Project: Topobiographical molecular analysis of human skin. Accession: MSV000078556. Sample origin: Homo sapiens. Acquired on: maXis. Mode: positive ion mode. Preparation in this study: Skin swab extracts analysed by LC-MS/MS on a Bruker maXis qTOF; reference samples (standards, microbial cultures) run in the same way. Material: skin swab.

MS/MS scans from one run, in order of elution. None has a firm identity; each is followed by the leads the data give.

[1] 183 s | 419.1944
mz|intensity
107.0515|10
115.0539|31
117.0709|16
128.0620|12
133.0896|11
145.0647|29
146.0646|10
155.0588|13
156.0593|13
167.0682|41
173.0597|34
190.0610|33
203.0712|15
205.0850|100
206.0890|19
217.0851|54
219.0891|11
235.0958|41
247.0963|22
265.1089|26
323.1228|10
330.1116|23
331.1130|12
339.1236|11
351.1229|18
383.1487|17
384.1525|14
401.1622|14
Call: Likely metal adduct ion.

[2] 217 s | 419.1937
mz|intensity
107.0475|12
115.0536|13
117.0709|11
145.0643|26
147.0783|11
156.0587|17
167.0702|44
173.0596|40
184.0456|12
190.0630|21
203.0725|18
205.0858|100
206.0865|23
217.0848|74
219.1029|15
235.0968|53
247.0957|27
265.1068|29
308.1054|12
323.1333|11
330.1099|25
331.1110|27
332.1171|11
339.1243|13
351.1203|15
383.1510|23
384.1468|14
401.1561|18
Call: Likely metal adduct ion.

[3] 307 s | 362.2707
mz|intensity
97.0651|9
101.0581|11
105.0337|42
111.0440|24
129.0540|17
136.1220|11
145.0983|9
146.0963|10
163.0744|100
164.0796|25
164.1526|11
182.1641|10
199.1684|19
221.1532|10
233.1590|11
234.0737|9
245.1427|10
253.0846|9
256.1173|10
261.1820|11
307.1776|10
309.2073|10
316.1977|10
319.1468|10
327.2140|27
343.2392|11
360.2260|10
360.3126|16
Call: Ion formula probably C22H36NO3+.

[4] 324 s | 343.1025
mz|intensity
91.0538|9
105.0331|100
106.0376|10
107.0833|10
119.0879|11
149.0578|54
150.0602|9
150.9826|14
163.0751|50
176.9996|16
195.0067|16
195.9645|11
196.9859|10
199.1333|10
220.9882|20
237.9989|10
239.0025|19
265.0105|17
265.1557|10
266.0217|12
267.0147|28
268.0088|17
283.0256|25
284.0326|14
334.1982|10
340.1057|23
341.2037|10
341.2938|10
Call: Ion formula probably C15H19O9+. The call may need more than this one scan.

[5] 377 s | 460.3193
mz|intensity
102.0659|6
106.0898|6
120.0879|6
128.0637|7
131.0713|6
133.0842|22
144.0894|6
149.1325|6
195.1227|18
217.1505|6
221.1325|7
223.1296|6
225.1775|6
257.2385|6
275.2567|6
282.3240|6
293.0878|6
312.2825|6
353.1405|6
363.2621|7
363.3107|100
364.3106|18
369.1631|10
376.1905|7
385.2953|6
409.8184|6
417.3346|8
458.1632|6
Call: Ion formula probably C22H47NNaO7+. Another ion of the same compound would help confirm this.

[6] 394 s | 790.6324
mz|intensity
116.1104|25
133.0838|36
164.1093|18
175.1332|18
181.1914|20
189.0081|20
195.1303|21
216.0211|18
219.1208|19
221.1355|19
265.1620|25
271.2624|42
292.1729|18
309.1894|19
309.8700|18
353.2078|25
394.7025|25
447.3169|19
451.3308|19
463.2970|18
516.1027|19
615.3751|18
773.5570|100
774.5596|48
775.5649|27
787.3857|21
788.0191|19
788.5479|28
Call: Ion formula probably C44H89NO8P+.

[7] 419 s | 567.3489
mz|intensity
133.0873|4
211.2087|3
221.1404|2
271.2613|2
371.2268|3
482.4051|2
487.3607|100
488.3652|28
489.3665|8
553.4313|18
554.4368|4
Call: Likely formula C29H52O9 ([M+Na]+, ion C29H52NaO9+). Another ion of the same compound would help confirm this.

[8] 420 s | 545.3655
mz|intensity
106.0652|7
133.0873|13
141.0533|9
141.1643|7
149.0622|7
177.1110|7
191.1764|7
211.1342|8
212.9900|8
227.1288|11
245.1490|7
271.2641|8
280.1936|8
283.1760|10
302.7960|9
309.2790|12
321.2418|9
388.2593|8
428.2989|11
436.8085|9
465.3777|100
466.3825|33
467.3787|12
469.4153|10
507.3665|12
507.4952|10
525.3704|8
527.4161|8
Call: Ion formula probably C29H53O9+. Another ion of the same compound would help confirm this.

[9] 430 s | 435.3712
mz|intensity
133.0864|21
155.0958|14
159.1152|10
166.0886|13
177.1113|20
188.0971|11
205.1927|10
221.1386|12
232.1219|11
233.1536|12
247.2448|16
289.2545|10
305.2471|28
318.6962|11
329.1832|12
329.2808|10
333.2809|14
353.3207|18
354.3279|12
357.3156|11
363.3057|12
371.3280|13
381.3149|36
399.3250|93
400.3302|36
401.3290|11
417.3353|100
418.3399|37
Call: Ion formula probably C24H51O6+. A better scan would help confirm this. Some main peaks are unassigned, so the spectrum may be mixed.

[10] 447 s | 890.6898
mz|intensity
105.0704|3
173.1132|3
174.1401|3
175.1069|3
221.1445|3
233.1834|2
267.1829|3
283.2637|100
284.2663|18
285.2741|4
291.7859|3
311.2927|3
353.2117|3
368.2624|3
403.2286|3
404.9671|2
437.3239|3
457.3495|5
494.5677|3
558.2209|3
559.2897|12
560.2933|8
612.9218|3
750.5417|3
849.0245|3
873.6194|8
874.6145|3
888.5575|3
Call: Ion formula probably C49H97NO10P+.

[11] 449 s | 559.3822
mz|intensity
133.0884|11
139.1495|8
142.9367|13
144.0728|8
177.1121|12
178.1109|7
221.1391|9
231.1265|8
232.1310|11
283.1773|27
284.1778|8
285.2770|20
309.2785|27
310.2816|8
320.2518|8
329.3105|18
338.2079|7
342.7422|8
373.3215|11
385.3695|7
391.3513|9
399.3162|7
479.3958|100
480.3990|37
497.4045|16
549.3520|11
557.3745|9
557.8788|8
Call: Ion formula probably C30H55O9+. Another ion of the same compound would help confirm this.

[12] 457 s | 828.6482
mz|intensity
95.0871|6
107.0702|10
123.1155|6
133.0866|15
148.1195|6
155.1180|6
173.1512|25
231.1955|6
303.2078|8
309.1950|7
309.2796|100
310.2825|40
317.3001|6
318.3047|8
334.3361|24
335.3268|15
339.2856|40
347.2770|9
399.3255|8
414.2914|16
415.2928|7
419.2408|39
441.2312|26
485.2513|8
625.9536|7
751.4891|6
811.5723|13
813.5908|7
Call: Fragment formulas: 347.2770 C19H39O5+, 339.2856 C21H39O3+, 335.3268 C23H43O+, 309.2796 C20H37O2+, 173.1512 C10H21O2+, 107.0702 C4H11O3+. Tentatively the lipid PE 42:2 (C47H90NO8P, [M+H]+).

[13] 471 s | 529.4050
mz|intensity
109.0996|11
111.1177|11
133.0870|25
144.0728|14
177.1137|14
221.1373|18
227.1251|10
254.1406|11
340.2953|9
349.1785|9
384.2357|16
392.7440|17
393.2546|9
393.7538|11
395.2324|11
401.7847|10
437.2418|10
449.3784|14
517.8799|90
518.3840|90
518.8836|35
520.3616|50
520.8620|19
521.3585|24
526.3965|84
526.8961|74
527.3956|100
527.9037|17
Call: Ion formula probably C28H58NaO7+. Another ion of the same compound would help confirm this.

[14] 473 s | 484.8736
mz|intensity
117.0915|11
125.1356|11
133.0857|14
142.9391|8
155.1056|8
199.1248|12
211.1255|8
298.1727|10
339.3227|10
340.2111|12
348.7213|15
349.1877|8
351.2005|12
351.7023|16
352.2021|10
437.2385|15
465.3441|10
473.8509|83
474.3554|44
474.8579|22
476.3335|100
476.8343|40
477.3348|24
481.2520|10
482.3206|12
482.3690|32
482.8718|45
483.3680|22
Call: Likely inorganic or metal-containing ion.

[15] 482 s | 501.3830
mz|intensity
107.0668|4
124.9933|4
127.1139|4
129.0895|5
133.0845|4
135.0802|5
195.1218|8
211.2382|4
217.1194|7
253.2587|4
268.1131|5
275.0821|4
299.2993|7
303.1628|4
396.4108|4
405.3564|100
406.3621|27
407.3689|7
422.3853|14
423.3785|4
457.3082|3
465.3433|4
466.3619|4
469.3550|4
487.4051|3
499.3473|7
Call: Ion formula probably C28H53O7+.
